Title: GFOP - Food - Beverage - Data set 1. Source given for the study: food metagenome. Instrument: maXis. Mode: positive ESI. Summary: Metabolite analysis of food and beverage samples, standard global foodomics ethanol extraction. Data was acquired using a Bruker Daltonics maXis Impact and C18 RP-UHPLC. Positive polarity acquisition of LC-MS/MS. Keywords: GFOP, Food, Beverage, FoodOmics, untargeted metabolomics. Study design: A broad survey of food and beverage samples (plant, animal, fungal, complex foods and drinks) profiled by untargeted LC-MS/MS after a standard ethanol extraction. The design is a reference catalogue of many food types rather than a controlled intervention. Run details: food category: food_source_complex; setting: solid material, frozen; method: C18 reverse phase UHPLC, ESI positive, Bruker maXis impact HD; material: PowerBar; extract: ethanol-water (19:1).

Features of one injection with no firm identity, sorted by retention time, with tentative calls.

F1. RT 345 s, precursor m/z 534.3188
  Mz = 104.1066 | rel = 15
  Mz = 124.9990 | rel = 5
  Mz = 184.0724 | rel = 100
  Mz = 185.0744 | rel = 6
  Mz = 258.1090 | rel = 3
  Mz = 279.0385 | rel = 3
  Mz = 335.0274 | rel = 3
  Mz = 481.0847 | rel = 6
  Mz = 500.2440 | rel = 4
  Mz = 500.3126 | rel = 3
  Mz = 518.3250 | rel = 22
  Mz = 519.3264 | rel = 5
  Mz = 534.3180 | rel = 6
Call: Likely the lipid PC 18:2 (C26H48NO8P, [M+H]+). Estimated probability 0.82.
Peaks:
- m/z 104.1066 C5H14NO+
- m/z 124.9990 C2H6O4P+
- m/z 184.0724 C5H15NO4P+
- m/z 534.3180 C26H49NO8P+ (precursor)

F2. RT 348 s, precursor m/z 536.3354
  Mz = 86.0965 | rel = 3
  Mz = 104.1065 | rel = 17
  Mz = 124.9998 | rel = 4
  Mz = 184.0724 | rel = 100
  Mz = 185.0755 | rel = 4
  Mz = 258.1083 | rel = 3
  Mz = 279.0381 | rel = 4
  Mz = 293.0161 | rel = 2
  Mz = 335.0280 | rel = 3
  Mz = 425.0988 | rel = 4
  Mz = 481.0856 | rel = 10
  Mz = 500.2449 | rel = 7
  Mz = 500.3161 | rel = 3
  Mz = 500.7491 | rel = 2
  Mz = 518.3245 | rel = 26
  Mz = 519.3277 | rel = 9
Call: Ion C26H51NO8P+, likely [M+H]+ of C26H50NO8P; structure open. Estimated probability 0.78.
Peaks:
- m/z 104.1065 C5H14NO+
- m/z 124.9998 C2H6O4P+
- m/z 184.0724 C5H15NO4P+
- m/z 518.3245 C26H49NO7P+ (H2O lost)

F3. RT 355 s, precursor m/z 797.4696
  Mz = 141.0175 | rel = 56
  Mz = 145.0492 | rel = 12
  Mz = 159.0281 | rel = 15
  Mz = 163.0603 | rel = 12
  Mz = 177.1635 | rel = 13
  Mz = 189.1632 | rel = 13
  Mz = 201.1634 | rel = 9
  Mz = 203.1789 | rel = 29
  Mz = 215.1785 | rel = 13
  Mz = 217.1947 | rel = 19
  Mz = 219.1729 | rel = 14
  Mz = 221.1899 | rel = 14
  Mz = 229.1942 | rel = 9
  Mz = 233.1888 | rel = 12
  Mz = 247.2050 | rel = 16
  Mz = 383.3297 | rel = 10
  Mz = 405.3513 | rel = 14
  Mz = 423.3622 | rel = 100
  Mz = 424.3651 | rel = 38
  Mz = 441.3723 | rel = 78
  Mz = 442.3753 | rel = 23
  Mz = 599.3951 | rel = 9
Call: Tentatively Soyasaponin III, CC1(C)CC(O)C2(C)CCC3(C)C(=CCC4C5(C)CCC(OC6OC(C(=O)O)C(O)C(O)C6OC6OC(CO)C(O)C(O)C6O)C(C)(CO)C5CCC43C)C2C1 or a related isomer (C42H68O14, [M+H]+). Likely class: Prenol lipids. Estimated probability 0.69.
Peaks:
- m/z 141.0175 C6H5O4+
- m/z 145.0492 C6H9O4+
- m/z 159.0281 C6H7O5+
- m/z 163.0603 C6H11O5+
- m/z 177.1635 C13H21+
- m/z 189.1632 C14H21+
- m/z 201.1634 C15H21+
- m/z 203.1789 C15H23+
- m/z 215.1785 C16H23+
- m/z 217.1947 C16H25+
- m/z 219.1729 C15H23O+
- m/z 221.1899 C15H25O+
- m/z 229.1942 C17H25+
- m/z 233.1888 C16H25O+
- m/z 247.2050 C17H27O+
- m/z 383.3297 C27H43O+
- m/z 405.3513 C30H45+
- m/z 423.3622 C30H47O+
- m/z 441.3723 C30H49O2+
Structure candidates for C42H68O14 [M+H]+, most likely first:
- Soyasaponin III, CC1(C)CC(O)C2(C)CCC3(C)C(=CCC4C5(C)CCC(OC6OC(C(=O)O)C(O)C(O)C6OC6OC(CO)C(O)C(O)C6O)C(C)(CO)C5CCC43C)C2C1, p=0.69
- CC1(C)CC2C3=CCC4C5(C)CCC(OC6OC(C(=O)O)C(O)C(O)C6OC6OC(CO)C(O)C(O)C6O)C(C)(CO)C5CCC4(C)C3(C)CCC2(C)CC1O, p=0.07
- none of these, p=0.24

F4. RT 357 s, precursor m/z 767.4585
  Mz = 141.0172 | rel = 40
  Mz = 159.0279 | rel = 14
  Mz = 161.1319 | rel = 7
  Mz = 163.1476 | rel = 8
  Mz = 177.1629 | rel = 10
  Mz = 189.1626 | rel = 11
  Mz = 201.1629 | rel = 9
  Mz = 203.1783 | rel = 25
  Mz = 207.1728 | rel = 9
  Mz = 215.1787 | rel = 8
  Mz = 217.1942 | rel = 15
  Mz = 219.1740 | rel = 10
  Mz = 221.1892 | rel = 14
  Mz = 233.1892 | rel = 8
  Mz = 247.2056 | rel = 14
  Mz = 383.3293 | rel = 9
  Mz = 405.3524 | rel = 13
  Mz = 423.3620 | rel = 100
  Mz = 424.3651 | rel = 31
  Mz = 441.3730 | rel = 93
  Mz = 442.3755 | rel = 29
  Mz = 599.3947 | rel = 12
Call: Likely Soyasaponin IV, CC1(C)CC(O)C2(C)CCC3(C)C(=CCC4C5(C)CCC(OC6OC(C(=O)O)C(O)C(O)C6OC6OCC(O)C(O)C6O)C(C)(CO)C5CCC43C)C2C1 or a close isomer (C41H66O13, [M+H]+). Estimated probability 0.85.
Peaks:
- m/z 141.0172 C6H5O4+
- m/z 159.0279 C6H7O5+
- m/z 161.1319 C12H17+
- m/z 163.1476 C12H19+
- m/z 177.1629 C13H21+
- m/z 189.1626 C14H21+
- m/z 201.1629 C15H21+
- m/z 203.1783 C15H23+
- m/z 207.1728 C14H23O+
- m/z 215.1787 C16H23+
- m/z 217.1942 C16H25+
- m/z 219.1740 C15H23O+
- m/z 221.1892 C15H25O+
- m/z 233.1892 C16H25O+
- m/z 247.2056 C17H27O+
- m/z 383.3293 C27H43O+
- m/z 423.3620 C30H47O+
- m/z 441.3730 C30H49O2+
Structure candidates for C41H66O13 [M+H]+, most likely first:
- Soyasaponin IV, CC1(C)CC(O)C2(C)CCC3(C)C(=CCC4C5(C)CCC(OC6OC(C(=O)O)C(O)C(O)C6OC6OCC(O)C(O)C6O)C(C)(CO)C5CCC43C)C2C1, p=0.31
- CC1(C)CC(O)C2(C)CCC3(C)C(=CCC4C5(C)CCC(OC6OC(C(=O)O)C(O)C(O)C6OC6OC(CO)C(O)C6O)C(C)(CO)C5CCC43C)C2C1, p=0.05
- none of these, p=0.64

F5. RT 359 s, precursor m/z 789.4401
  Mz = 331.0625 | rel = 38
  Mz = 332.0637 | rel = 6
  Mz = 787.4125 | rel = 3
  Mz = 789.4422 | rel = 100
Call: Ion formula probably C41H66NaO13+. Estimated probability 0.75.

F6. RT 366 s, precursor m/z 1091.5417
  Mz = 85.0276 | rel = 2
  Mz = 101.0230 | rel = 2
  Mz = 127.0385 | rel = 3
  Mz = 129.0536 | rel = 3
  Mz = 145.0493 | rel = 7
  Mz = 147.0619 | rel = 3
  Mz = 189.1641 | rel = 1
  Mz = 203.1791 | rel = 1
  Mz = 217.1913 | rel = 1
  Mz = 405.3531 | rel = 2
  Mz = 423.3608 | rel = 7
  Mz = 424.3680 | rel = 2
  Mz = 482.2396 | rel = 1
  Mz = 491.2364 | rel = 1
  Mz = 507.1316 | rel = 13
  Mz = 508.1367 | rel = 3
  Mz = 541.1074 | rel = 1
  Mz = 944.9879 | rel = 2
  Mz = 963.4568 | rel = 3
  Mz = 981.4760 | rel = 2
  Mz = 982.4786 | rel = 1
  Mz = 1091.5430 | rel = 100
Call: Likely Soyasaponin bg, CC1=C(O)C(=O)CC(OC2CC(C)(C)CC3C4=CCC5C6(C)CCC(OC7OC(C(=O)O)C(O)C(O)C7OC7OC(CO)C(O)C(O)C7OC7OC(C)C(O)C(O)C7O)C(C)(CO)C6CCC5(C)C4(C)CCC23C)O1 or a close isomer (C54H84O21, [M+Na]+). Estimated probability 0.81.
Peaks:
- m/z 101.0230 C4H5O3+
- m/z 127.0385 C6H7O3+
- m/z 145.0493 C6H9O4+
- m/z 189.1641 C14H21+
- m/z 203.1791 C15H23+
- m/z 1091.5430 C54H84NaO21+ (precursor)
Structure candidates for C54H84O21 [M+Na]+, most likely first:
- Soyasaponin bg, CC1=C(O)C(=O)CC(OC2CC(C)(C)CC3C4=CCC5C6(C)CCC(OC7OC(C(=O)O)C(O)C(O)C7OC7OC(CO)C(O)C(O)C7OC7OC(C)C(O)C(O)C7O)C(C)(CO)C6CCC5(C)C4(C)CCC23C)O1, p=0.81
- none of these, p=0.19

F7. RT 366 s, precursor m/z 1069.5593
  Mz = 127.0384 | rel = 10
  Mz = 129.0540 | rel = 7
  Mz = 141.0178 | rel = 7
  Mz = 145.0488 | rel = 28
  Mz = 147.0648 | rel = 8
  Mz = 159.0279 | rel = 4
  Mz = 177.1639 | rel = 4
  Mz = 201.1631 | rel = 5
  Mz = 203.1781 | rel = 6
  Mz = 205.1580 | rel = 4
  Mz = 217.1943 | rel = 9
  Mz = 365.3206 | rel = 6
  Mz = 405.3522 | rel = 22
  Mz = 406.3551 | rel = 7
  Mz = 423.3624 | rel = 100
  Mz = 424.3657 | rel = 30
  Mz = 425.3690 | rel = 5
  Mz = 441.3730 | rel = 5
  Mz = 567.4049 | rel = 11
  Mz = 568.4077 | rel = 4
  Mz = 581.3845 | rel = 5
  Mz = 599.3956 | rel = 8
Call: Likely Soyasaponin bg, CC1=C(O)C(=O)CC(OC2CC(C)(C)CC3C4=CCC5C6(C)CCC(OC7OC(C(=O)O)C(O)C(O)C7OC7OC(CO)C(O)C(O)C7OC7OC(C)C(O)C(O)C7O)C(C)(CO)C6CCC5(C)C4(C)CCC23C)O1 or a close isomer (C54H84O21, [M+H]+). Estimated probability 0.72.
Peaks:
- m/z 127.0384 C6H7O3+
- m/z 129.0540 C6H9O3+
- m/z 141.0178 C6H5O4+
- m/z 145.0488 C6H9O4+
- m/z 147.0648 C6H11O4+
- m/z 201.1631 C15H21+
- m/z 203.1781 C15H23+
- m/z 217.1943 C16H25+
- m/z 365.3206 C27H41+
- m/z 423.3624 C30H47O+
- m/z 441.3730 C30H49O2+
Structure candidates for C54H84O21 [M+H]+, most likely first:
- Soyasaponin bg, CC1=C(O)C(=O)CC(OC2CC(C)(C)CC3C4=CCC5C6(C)CCC(OC7OC(C(=O)O)C(O)C(O)C7OC7OC(CO)C(O)C(O)C7OC7OC(C)C(O)C(O)C7O)C(C)(CO)C6CCC5(C)C4(C)CCC23C)O1, p=0.72
- none of these, p=0.28

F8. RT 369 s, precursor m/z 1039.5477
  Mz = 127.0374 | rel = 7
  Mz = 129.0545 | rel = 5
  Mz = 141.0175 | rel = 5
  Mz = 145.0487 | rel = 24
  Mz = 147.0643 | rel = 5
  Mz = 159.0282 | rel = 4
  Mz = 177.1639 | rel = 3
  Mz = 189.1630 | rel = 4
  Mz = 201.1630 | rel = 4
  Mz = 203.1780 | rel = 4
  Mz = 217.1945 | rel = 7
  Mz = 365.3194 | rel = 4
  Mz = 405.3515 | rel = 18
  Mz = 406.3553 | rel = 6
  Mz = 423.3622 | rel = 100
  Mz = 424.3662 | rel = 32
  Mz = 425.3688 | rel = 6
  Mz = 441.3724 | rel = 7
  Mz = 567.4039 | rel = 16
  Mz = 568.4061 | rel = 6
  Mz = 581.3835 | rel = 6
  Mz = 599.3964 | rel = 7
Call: Likely 3-Rha(1-2)Ara(1-2)GluA-22-DDMP Soyasaponenol B (NMR), CC1=C(O)C(=O)CC(OC2CC(C)(C)CC3C4=CCC5C6(C)CCC(OC7OC(C(=O)O)C(O)C(O)C7OC7OCC(O)C(O)C7OC7OC(C)C(O)C(O)C7O)C(C)(CO)C6CCC5(C)C4(C)CCC23C)O1 or a close isomer (C53H82O20, [M+H]+). Likely class: Organooxygen compounds. Estimated probability 0.80.
Peaks:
- m/z 127.0374 C6H7O3+
- m/z 129.0545 C6H9O3+
- m/z 141.0175 C6H5O4+
- m/z 145.0487 C6H9O4+
- m/z 147.0643 C6H11O4+
- m/z 189.1630 C14H21+
- m/z 203.1780 C15H23+
- m/z 217.1945 C16H25+
- m/z 405.3515 C30H45+
- m/z 423.3622 C30H47O+
- m/z 441.3724 C30H49O2+
Structure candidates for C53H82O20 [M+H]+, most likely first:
- 3-Rha(1-2)Ara(1-2)GluA-22-DDMP Soyasaponenol B (NMR), CC1=C(O)C(=O)CC(OC2CC(C)(C)CC3C4=CCC5C6(C)CCC(OC7OC(C(=O)O)C(O)C(O)C7OC7OCC(O)C(O)C7OC7OC(C)C(O)C(O)C7O)C(C)(CO)C6CCC5(C)C4(C)CCC23C)O1, p=0.80
- none of these, p=0.20

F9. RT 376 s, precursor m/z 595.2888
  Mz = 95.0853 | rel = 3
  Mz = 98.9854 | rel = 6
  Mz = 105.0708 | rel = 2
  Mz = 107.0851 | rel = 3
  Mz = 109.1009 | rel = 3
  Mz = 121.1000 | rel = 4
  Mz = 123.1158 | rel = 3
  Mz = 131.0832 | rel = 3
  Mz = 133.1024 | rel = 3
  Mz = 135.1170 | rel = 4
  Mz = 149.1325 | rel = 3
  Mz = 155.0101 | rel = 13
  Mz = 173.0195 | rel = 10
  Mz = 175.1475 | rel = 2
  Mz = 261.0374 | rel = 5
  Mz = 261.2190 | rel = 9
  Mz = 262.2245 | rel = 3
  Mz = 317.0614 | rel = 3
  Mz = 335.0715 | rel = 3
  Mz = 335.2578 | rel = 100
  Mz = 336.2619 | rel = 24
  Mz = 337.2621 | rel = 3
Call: Likely the lipid LPI 18:3 (C27H47O12P, [M+H]+). Estimated probability 0.78.
Peaks:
- m/z 98.9854 H4O4P+
- m/z 155.0101 C3H8O5P+
- m/z 173.0195 C3H10O6P+
- m/z 261.2190 C18H29O+
- m/z 335.2578 C21H35O3+

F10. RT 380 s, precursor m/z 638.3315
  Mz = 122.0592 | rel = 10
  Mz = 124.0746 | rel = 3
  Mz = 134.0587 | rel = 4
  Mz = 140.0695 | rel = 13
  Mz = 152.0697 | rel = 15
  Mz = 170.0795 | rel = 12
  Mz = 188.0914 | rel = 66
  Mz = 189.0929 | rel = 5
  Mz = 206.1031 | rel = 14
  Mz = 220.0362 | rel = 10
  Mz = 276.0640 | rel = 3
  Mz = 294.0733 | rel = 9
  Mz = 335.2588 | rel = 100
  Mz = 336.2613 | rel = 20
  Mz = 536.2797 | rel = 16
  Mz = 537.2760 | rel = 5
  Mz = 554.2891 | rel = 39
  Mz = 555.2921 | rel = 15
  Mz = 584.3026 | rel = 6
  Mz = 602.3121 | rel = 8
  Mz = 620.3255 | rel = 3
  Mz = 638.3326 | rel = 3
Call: Tentatively Hexosyl LPE 18:3, CCC=CCC=CCC=CCCCCCCCC(=O)OC(CO)COP(=O)(O)OCCNC1OC(CO)C(O)C(O)C1O or a related isomer (C29H52NO12P, [M+H]+). Estimated probability 0.57.
Peaks:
- m/z 122.0592 C7H8NO+
- m/z 140.0695 C7H10NO2+
- m/z 152.0697 C8H10NO2+
- m/z 170.0795 C8H12NO3+
- m/z 188.0914 C8H14NO4+
- m/z 206.1031 C8H16NO5+
- m/z 335.2588 C21H35O3+
- m/z 638.3326 C29H53NO12P+ (precursor)
Structure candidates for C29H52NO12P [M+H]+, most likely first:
- Hexosyl LPE 18:3, CCC=CCC=CCC=CCCCCCCCC(=O)OC(CO)COP(=O)(O)OCCNC1OC(CO)C(O)C(O)C1O, p=0.19
- CCC=CCC=CCC=CCCCCCCCC(=O)OCC(O)COP(=O)(O)OCCNCC1(O)OCC(O)C(O)C1O (in silico), p=0.07
- CCC=CCC=CCC=CCCCCCCCC(=O)OC(CO)COP(=O)(O)OCCNCC1(O)OCC(O)C(O)C1O (in silico), p=0.04
- none of these, p=0.70

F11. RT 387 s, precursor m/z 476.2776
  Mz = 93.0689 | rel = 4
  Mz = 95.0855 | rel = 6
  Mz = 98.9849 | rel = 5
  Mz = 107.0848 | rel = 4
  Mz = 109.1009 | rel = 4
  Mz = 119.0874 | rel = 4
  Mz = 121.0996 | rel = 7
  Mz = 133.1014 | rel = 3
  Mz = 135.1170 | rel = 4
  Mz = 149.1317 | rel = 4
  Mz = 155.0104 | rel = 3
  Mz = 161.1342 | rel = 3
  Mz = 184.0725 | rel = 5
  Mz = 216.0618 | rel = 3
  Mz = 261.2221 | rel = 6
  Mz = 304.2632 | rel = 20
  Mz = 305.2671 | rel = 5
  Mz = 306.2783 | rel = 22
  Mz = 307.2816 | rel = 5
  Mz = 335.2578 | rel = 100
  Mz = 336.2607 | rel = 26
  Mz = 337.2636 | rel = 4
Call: Likely the lipid LPE 18:3 (C23H42NO7P, [M+H]+). A better scan would help confirm this. Estimated probability 0.71.
Peaks:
- m/z 93.0689 C7H9+
- m/z 95.0855 C7H11+
- m/z 98.9849 H4O4P+
- m/z 121.0996 C9H13+
- m/z 135.1170 C10H15+
- m/z 184.0725 C5H15NO4P+
- m/z 261.2221 C18H29O+
- m/z 304.2632 C20H34NO+
- m/z 306.2783 C20H36NO+
- m/z 335.2578 C21H35O3+

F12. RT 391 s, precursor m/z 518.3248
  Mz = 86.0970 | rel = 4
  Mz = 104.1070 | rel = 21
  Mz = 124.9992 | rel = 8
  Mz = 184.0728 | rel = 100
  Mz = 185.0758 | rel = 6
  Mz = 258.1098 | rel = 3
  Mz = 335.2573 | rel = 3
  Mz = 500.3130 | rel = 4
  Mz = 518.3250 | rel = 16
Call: Ion C26H49NO7P+, likely [M+H]+ of C26H48NO7P; structure open. Estimated probability 0.89.
Peaks:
- m/z 86.0970 C5H12N+
- m/z 104.1070 C5H14NO+
- m/z 124.9992 C2H6O4P+
- m/z 184.0728 C5H15NO4P+
- m/z 518.3250 C26H49NO7P+ (precursor)

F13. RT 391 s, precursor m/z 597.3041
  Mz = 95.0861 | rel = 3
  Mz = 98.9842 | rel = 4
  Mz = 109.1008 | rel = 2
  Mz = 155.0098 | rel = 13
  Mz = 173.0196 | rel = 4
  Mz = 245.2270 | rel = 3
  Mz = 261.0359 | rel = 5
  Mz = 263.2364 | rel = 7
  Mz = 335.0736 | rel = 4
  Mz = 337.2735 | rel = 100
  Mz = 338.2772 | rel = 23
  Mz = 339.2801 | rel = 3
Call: A weak lead: LPI 18:2, C27H49O12P, [M+H]+. Estimated probability 0.67.
Peaks:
- m/z 155.0098 C3H8O5P+
- m/z 173.0196 C3H10O6P+
- m/z 263.2364 C18H31O+
- m/z 337.2735 C21H37O3+

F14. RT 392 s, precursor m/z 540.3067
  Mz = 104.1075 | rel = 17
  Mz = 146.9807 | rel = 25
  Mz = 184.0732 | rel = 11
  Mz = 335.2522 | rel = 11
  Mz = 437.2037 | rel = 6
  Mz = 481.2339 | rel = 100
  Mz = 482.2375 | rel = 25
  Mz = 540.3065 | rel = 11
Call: Ion C26H48NNaO7P+, likely [M+Na]+ of C26H48NO7P; structure open. Estimated probability 0.78.
Peaks:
- m/z 104.1075 C5H14NO+
- m/z 146.9807 C2H5NaO4P+
- m/z 437.2037 C21H35NaO6P+
- m/z 481.2339 C23H39NaO7P+ (C3H9N lost)
- m/z 540.3065 C26H48NNaO7P+ (precursor)

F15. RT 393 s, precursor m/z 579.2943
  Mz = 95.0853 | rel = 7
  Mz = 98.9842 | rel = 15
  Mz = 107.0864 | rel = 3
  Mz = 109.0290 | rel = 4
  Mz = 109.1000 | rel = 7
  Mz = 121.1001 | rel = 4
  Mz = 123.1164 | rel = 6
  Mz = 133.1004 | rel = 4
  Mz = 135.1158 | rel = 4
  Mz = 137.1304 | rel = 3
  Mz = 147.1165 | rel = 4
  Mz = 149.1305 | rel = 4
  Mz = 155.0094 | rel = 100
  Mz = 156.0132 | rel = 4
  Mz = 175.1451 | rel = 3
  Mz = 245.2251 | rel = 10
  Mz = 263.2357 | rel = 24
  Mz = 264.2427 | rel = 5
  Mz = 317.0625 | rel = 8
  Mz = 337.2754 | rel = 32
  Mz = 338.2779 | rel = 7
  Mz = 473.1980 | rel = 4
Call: A weak lead: LPI 18:2, C27H49O12P, [M+H-H2O]+. Estimated probability 0.66.
Peaks:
- m/z 95.0853 C7H11+
- m/z 98.9842 H4O4P+
- m/z 109.0290 C6H5O2+
- m/z 109.1000 C8H13+
- m/z 123.1164 C9H15+
- m/z 135.1158 C10H15+
- m/z 155.0094 C3H8O5P+
- m/z 245.2251 C18H29+
- m/z 263.2357 C18H31O+
- m/z 337.2754 C21H37O3+

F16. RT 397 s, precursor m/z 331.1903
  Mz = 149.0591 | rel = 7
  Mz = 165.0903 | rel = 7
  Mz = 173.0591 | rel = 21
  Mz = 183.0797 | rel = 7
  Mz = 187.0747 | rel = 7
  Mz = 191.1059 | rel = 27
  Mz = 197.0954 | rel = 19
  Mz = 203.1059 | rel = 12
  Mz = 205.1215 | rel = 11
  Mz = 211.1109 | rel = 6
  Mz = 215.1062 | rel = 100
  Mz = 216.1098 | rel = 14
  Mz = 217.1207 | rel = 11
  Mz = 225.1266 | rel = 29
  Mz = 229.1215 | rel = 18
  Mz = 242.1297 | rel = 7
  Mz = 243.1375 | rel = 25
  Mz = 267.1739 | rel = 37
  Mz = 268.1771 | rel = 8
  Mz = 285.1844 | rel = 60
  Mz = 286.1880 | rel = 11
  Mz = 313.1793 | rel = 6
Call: [M+H]+ of C20H26O4; best candidate, uncertain: Carnosol, CC(C)c1cc2c(c(O)c1O)C13CCCC(C)(C)C1CC2OC3=O. Estimated probability 0.64.
Peaks:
- m/z 149.0591 C9H9O2+
- m/z 165.0903 C10H13O2+
- m/z 173.0591 C11H9O2+
- m/z 183.0797 C13H11O+
- m/z 187.0747 C12H11O2+
- m/z 191.1059 C12H15O2+
- m/z 197.0954 C14H13O+
- m/z 203.1059 C13H15O2+
- m/z 205.1215 C13H17O2+
- m/z 211.1109 C15H15O+
- m/z 215.1062 C14H15O2+
- m/z 217.1207 C14H17O2+
- m/z 225.1266 C16H17O+
- m/z 229.1215 C15H17O2+
- m/z 243.1375 C16H19O2+ (C4H8O2 lost)
- m/z 267.1739 C19H23O+ (CH2O2 + H2O lost)
- m/z 285.1844 C19H25O2+ (CH2O2 lost)
- m/z 313.1793 C20H25O3+ (H2O lost)
Structure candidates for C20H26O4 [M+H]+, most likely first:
- Carnosol, CC(C)c1cc2c(c(O)c1O)C13CCCC(C)(C)C1CC2OC3=O, p=0.64
- CC(C)c1cc2c(c(O)c1O)C1C3CCC(C)(C)C1CC2OC3=O, p=0.05
- CC(C)c1cc(O)c2c(c1O)C1CC3C(C)(C)CCCC23C(=O)O1, p=0.04
- CC(C)C1=CC(=O)C2=C(CCC3C(C)(C)CCCC23C(=O)O)C1=O, p=0.03
- none of these, p=0.24

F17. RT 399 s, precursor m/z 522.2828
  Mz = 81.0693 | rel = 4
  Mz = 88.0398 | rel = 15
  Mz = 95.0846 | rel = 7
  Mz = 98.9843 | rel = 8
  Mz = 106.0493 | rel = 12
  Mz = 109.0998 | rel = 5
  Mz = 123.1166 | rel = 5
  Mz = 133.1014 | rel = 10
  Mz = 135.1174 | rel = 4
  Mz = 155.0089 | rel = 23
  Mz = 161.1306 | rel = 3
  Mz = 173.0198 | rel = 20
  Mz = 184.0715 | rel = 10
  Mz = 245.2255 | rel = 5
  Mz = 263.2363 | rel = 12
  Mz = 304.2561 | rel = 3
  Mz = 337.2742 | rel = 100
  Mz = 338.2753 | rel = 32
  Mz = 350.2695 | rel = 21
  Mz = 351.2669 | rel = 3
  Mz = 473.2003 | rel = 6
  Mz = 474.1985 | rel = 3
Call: Likely the lipid LPS 18:2 (C24H44NO9P, [M+H]+). Estimated probability 0.72.
Peaks:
- m/z 81.0693 C6H9+
- m/z 88.0398 C3H6NO2+
- m/z 95.0846 C7H11+
- m/z 98.9843 H4O4P+
- m/z 106.0493 C3H8NO3+
- m/z 109.0998 C8H13+
- m/z 123.1166 C9H15+
- m/z 133.1014 C10H13+
- m/z 155.0089 C3H8O5P+
- m/z 173.0198 C3H10O6P+
- m/z 184.0715 C5H15NO4P+
- m/z 245.2255 C18H29+
- m/z 263.2363 C18H31O+
- m/z 337.2742 C21H37O3+
- m/z 350.2695 C21H36NO3+

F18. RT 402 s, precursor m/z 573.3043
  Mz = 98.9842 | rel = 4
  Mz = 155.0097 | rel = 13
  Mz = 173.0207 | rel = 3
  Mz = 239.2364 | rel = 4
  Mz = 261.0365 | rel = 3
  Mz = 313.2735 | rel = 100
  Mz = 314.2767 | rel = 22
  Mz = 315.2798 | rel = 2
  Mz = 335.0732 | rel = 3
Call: Likely the lipid LPI 16:0 (C25H49O12P, [M+H]+). Estimated probability 0.74.
Peaks:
- m/z 155.0097 C3H8O5P+
- m/z 313.2735 C19H37O3+

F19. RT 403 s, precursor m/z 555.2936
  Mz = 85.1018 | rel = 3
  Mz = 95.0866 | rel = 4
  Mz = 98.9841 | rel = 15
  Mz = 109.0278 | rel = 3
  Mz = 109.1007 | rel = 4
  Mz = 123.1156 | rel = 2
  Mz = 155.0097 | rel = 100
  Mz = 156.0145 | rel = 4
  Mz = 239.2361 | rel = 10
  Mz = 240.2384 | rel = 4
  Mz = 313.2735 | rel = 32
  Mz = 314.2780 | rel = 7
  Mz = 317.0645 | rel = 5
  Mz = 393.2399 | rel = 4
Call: Likely the lipid LPI 16:0 (C25H49O12P, [M+H-H2O]+). Estimated probability 0.73.
Peaks:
- m/z 95.0866 C7H11+
- m/z 98.9841 H4O4P+
- m/z 109.1007 C8H13+
- m/z 155.0097 C3H8O5P+
- m/z 239.2361 C16H31O+
- m/z 313.2735 C19H37O3+
- m/z 317.0645 C9H18O10P+
- m/z 393.2399 C19H38O6P+

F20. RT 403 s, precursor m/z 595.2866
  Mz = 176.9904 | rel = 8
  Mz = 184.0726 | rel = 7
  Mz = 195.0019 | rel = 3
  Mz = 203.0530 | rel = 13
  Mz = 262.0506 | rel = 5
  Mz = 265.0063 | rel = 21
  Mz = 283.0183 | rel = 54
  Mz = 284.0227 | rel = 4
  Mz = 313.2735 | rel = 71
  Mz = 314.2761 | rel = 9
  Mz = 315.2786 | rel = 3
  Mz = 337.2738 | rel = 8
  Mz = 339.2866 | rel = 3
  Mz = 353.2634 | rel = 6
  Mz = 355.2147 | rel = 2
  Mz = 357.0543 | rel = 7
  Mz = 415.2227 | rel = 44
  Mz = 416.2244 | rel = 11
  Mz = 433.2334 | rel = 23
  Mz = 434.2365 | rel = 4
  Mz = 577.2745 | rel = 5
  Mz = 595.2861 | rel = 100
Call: Likely the lipid LPI 16:0 (C25H49O12P, [M+Na]+). Estimated probability 0.82.
Peaks:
- m/z 195.0019 C3H9NaO6P+
- m/z 313.2735 C19H37O3+
- m/z 415.2227 C19H37NaO6P+
- m/z 577.2745 C25H47NaO11P+ (H2O lost)
- m/z 595.2861 C25H49NaO12P+ (precursor)

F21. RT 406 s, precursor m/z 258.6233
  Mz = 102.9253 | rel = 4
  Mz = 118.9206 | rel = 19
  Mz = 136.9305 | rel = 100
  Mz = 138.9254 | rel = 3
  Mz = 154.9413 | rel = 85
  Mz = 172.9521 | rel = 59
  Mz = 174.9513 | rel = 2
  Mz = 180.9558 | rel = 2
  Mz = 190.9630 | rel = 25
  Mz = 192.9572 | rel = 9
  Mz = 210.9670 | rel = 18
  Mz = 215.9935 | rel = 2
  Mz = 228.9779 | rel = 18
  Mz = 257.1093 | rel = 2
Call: Likely inorganic or metal-containing ion. Estimated probability 0.80.

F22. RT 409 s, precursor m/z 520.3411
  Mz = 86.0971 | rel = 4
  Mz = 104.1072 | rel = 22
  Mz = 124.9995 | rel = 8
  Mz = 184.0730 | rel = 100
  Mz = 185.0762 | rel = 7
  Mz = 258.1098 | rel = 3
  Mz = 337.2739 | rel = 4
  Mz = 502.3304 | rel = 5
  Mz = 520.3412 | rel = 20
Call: Ion C26H51NO7P+, likely [M+H]+ of C26H50NO7P; structure open. Estimated probability 0.98.
Peaks:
- m/z 86.0971 C5H12N+
- m/z 104.1072 C5H14NO+
- m/z 124.9995 C2H6O4P+
- m/z 184.0730 C5H15NO4P+
- m/z 502.3304 C26H49NO6P+ (H2O lost)
- m/z 520.3412 C26H51NO7P+ (precursor)
